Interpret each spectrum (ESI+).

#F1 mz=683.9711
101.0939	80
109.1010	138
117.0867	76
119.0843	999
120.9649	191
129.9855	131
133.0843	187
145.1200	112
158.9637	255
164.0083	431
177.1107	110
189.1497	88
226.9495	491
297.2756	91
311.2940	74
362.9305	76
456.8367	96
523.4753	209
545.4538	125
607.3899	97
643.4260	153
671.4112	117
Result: Low-mass fragments fit 109.1010 C8H13+. No formula scored well. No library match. Eluted at 14.4 min.

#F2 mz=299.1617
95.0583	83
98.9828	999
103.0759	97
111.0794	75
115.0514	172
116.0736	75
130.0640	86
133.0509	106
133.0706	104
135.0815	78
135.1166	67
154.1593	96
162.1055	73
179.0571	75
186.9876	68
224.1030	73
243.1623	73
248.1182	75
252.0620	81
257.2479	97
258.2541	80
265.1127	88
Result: Low-mass fragments fit 154.1593 C10H20N+, 135.1166 C10H15+, 103.0759 C5H11O2+. No formula scored well. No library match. Eluted at 6.3 min.

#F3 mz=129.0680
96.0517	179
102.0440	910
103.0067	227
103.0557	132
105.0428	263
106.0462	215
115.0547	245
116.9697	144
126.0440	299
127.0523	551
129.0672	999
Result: Ion formula C10H9+; adduct and structure open. This scan alone may not settle the call. Eluted at 7.2 min.

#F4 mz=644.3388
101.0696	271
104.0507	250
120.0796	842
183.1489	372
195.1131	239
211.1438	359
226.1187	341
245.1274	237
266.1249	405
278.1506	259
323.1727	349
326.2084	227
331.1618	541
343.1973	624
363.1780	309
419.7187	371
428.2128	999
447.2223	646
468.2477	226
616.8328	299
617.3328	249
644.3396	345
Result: Low-mass fragments fit 101.0696 C4H9N2O+. No formula scored well. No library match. Eluted at 5.0 min.

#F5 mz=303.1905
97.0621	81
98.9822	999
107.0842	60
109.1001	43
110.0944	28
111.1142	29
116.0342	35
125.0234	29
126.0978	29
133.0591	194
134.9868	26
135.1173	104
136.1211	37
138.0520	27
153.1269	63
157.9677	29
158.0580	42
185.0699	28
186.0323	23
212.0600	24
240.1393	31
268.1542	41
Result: Ion formula C14H27N2O5+; adduct and structure open. This scan alone may not settle the call. Much of the strong signal is not assigned to this ion. Eluted at 6.2 min.

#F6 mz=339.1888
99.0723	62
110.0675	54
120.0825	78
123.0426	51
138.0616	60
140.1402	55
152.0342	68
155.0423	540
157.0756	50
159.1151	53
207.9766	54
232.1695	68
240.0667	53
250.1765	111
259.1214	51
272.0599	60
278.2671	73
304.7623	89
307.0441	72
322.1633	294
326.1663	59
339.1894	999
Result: Tentative composition C15H28N2NaO5+. Eluted at 6.8 min.

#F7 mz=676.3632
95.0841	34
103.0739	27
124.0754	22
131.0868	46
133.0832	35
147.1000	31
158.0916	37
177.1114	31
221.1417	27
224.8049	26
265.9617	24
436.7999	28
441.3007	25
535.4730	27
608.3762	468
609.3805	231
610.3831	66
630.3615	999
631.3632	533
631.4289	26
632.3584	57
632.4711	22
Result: Tentative formulas, best first: C33H58NO11S+ (86% of fragment height). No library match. Eluted at 10.0 min.

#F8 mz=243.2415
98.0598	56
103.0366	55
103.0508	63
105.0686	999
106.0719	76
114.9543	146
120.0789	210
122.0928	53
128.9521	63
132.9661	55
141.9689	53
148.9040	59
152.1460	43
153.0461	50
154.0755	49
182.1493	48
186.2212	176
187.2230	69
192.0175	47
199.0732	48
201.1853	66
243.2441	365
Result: Tentative formulas, best first: C14H31N2O+ (35% of fragment height). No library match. Eluted at 10.4 min.

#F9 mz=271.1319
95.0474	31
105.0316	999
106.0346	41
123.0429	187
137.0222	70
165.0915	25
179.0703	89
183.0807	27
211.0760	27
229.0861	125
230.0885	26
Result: Tentative composition C15H20NaO3+. Eluted at 8.2 min.
Assigned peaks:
  179.0703 C10H11O3+ loss of C5H9Na
  137.0222 C7H5O3+
  123.0429 C7H7O2+

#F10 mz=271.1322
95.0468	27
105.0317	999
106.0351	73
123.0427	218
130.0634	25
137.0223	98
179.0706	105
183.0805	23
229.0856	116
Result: Tentative composition C15H20NaO3+. Eluted at 6.2 min.
Assigned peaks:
  179.0706 C10H11O3+ loss of C5H9Na
  137.0223 C7H5O3+
  123.0427 C7H7O2+

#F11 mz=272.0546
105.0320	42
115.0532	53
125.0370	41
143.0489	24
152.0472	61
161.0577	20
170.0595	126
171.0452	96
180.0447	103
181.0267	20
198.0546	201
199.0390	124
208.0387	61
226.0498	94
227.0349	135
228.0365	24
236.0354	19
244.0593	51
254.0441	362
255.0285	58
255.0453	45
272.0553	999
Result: C14H10NO5+; most likely C14H9NO5 as [M+H]+. No structure assigned. Eluted at 7.3 min.
Assigned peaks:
  272.0553 C14H10NO5+ precursor
  254.0441 C14H8NO4+ loss of H2O
  244.0593 C13H10NO4+ loss of CO
  226.0498 C13H8NO3+ loss of CH2O2
  199.0390 C12H7O3+ loss of C2H3NO2
  198.0546 C12H8NO2+ loss of C2H2O3
  170.0595 C11H8NO+
  152.0472 C11H6N+
  143.0489 C10H7O+
  115.0532 C9H7+
  105.0320 C7H5O+

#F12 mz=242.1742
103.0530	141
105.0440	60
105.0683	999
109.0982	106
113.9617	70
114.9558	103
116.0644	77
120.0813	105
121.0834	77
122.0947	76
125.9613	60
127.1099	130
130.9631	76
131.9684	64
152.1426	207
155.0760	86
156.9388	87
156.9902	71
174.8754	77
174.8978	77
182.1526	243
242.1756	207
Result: Tentative composition C13H24NO3+. Eluted at 11.0 min.
Assigned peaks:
  242.1756 C13H24NO3+ precursor
  182.1526 C11H20NO+ loss of C2H4O2
  152.1426 C10H18N+ loss of C3H6O3
  127.1099 C8H15O+
  122.0947 C8H12N+
  121.0834 C5H13O3+
  120.0813 C8H10N+
  105.0683 C8H9+
  103.0530 C8H7+

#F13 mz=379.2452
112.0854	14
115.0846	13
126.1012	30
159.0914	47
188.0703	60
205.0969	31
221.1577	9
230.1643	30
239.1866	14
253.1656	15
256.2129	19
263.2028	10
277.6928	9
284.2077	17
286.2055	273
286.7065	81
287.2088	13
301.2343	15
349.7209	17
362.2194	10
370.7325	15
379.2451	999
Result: No formula scored well. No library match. Eluted at 4.5 min.

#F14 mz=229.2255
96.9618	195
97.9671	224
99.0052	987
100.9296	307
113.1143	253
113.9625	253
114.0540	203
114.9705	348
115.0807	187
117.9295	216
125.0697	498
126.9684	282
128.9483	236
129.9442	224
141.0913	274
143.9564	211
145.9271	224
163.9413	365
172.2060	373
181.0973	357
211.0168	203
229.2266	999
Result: Tentative composition C13H29N2O+. This scan alone may not settle the call. Much of the strong signal is not assigned to this ion. Eluted at 9.5 min.

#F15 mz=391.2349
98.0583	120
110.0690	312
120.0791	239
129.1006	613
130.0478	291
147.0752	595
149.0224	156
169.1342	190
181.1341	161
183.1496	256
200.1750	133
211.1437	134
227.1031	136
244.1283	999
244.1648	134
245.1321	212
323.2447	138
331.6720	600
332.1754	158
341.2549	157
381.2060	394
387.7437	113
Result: No formula scored well. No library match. Eluted at 4.2 min.

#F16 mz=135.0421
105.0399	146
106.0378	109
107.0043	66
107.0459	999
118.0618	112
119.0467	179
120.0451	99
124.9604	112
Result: Tentative composition C8H7O2+. Possibly formed in the source. Eluted at 8.6 min.

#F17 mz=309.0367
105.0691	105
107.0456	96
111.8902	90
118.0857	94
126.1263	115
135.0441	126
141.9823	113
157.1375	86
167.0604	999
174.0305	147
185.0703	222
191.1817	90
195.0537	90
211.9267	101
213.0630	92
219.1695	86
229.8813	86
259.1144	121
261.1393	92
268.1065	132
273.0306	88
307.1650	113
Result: Low-mass fragments fit 118.0857 C5H12NO2+. No formula scored well. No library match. Eluted at 6.7 min.

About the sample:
Organism or sample type: Photorhabdus
Instrument: impact
Preparation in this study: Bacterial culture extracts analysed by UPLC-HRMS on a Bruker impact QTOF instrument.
Title: Xenorhabdus Photorhabdus GoetheUni
